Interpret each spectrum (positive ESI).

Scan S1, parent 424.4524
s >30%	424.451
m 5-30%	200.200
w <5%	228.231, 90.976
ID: Tentatively N-hexadecyldodecanamide, CCCCCCCCCCCCCCCCNC(=O)CCCCCCCCCCC or a related isomer (C28H57NO, [M+H]+). A better scan would help confirm this. Elutes at 10.9 min.
Structure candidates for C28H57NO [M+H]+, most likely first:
- N-hexadecyldodecanamide, CCCCCCCCCCCCCCCCNC(=O)CCCCCCCCCCC (0.37)
- N-dodecylhexadecanamide, CCCCCCCCCCCCCCCC(=O)NCCCCCCCCCCCC (0.11)
- N-octadecyldecanamide, CCCCCCCCCCCCCCCCCCNC(=O)CCCCCCCCC (0.06)
- N-octylicosanamide, CCCCCCCCCCCCCCCCCCCC(=O)NCCCCCCCC (0.03)
- N-tetradecyltetradecanamide, CCCCCCCCCCCCCCNC(=O)CCCCCCCCCCCCC (0.03)
- something else (0.40)
Peaks:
- 200.200: C12H26NO+
- 228.231: C14H30NO+
- 424.451: precursor

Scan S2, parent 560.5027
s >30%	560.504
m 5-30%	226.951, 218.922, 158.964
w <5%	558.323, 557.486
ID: Composition C34H67NNaO3+; not identified further. This ion alone may not settle the call. Elutes at 10.9 min.

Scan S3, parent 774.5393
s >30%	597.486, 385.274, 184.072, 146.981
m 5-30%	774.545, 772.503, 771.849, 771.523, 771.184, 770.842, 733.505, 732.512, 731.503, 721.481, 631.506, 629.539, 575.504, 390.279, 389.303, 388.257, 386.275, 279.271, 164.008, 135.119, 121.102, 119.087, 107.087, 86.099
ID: Ion formula probably C45H77NO7P+. A better scan would help confirm this. Elutes at 9.9 min.
Peaks:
- 121.102: C9H13+
- 385.274: C25H37O3+
- 389.303: C25H41O3+
- 390.279: C27H36NO+
- 575.504: C37H67O4+
- 731.503: C43H72O7P+ (loss of C2H5N)
- 732.512: C43H73O7P+•
- 774.545: precursor

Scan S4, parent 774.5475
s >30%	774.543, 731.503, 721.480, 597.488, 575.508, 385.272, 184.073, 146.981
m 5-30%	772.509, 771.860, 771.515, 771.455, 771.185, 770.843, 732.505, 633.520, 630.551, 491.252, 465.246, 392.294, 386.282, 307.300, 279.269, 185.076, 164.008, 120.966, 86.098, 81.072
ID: Ion formula probably C45H77NO7P+. A better scan would help confirm this. Elutes at 9.8 min.
Peaks:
- 279.269: C19H35O+
- 307.300: C21H39O+
- 575.508: C40H65NO+•
- 731.503: C43H72O7P+ (loss of C2H5N)
- 774.543: precursor

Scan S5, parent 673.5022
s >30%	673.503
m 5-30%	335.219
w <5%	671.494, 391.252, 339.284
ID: Ion formula probably C39H70NaO7+. Elutes at 9.8 min.
Peaks:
- 335.219: C18H32NaO4+
- 673.503: precursor

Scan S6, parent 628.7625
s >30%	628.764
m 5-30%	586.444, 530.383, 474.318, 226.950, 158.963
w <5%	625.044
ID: Likely inorganic or metal-containing ion. A better scan would help confirm this. Elutes at 10.7 min.

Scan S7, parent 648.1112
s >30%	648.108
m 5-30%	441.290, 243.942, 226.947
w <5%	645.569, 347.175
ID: Likely inorganic or metal-containing ion. A better scan would help confirm this. Elutes at 10.9 min.

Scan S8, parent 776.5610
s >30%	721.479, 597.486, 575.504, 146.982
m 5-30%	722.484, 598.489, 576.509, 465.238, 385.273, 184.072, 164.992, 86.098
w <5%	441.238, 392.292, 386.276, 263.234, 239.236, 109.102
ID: Ion formula probably C45H79NO7P+. Some main peaks are unassigned, so the spectrum may be mixed. Elutes at 9.5 min.

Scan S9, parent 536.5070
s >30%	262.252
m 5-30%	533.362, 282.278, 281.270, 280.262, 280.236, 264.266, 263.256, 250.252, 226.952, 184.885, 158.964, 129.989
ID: Tentatively the lipid Cer 34:2;O2 (C34H65NO3, [M+H]+). Elutes at 10.4 min.
Peaks:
- 250.252: C17H32N+
- 262.252: C18H32N+
- 280.262: C18H34NO+
- 282.278: C18H36NO+

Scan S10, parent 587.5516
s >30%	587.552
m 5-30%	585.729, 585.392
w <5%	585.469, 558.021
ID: Ion formula probably C36H72N2NaO2+. This ion alone may not settle the call. Elutes at 10.0 min.

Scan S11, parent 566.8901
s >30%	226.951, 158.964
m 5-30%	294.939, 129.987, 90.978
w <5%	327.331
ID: Likely inorganic or metal-containing ion. Elutes at 10.7 min.

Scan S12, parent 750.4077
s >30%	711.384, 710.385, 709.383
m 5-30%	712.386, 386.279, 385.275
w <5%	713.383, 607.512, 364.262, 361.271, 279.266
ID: Formula candidates: C39H60NO13+ (score 0.19, explains 81%). Elutes at 10.9 min.

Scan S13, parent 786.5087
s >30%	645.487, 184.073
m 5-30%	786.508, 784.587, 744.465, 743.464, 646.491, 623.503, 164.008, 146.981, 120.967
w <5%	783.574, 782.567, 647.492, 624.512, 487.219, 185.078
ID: Ion formula probably C43H74NNaO8P+. Likely class: Glycerophospholipids. Elutes at 10.2 min.
Peaks:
- 146.981: C2H5NaO4P+
- 164.008: C2H8NNaO4P+
- 743.464: C41H69NaO8P+ (loss of C2H5N)
- 786.508: precursor

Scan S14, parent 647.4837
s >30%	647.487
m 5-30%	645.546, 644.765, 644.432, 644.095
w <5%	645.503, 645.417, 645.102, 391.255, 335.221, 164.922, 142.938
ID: Ion formula probably C37H68NaO7+. A better scan would help confirm this. Elutes at 9.8 min.

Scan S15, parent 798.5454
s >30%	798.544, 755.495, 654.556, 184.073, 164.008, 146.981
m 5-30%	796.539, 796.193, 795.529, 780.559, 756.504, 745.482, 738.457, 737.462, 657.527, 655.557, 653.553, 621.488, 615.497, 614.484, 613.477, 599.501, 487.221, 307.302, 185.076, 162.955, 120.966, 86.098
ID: No annotation. Elutes at 9.6 min.

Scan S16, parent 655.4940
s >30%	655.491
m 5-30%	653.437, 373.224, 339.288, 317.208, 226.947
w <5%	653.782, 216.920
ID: Ion formula probably C39H68NaO6+. A better scan would help confirm this. Elutes at 10.4 min.

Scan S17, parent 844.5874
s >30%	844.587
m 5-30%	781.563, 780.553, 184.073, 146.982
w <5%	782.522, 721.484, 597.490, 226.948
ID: Ion formula probably C47H84NNaO8P+. Elutes at 10.0 min.
Peaks:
- 146.982: C2H5NaO4P+
- 597.490: C39H65O4+
- 721.484: C41H70O8P+
- 844.587: precursor

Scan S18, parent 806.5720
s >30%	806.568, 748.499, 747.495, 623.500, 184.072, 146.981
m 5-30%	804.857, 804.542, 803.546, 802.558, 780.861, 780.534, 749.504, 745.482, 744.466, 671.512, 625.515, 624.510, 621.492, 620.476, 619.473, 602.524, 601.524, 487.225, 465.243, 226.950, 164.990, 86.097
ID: Composition C46H81NO8P+; not identified further. A better scan would help confirm this. Elutes at 10.3 min.
Peaks:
- 86.097: C5H12N+
- 602.524: C35H73NO4P+
- 747.495: C43H72O8P+ (loss of C3H9N)
- 748.499: C43H73O8P+•
- 806.568: precursor

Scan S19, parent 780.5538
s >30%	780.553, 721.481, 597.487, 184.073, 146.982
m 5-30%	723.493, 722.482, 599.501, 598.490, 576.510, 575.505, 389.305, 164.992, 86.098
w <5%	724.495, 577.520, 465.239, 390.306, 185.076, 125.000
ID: Ion formula probably C42H80NNaO8P+. Likely class: Glycerophospholipids. Elutes at 10.0 min.
Peaks:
- 146.982: C2H5NaO4P+
- 164.992: C2H7NaO5P+
- 389.305: C25H41O3+
- 465.239: C23H39NaO6P+
- 575.505: C37H67O4+
- 721.481: C39H71NaO8P+ (loss of C3H9N)
- 723.493: C39H73NaO8P+ (loss of C3H7N)
- 780.553: precursor

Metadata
Organism or sample type: Mus musculus
Mass spectrometer: impact
Preparation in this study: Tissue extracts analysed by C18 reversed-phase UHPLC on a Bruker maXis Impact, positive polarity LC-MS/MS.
Sample metadata: method: C18 RP-UHPLC positive maXis Impact; material: cervix; treatment: Candida colonization
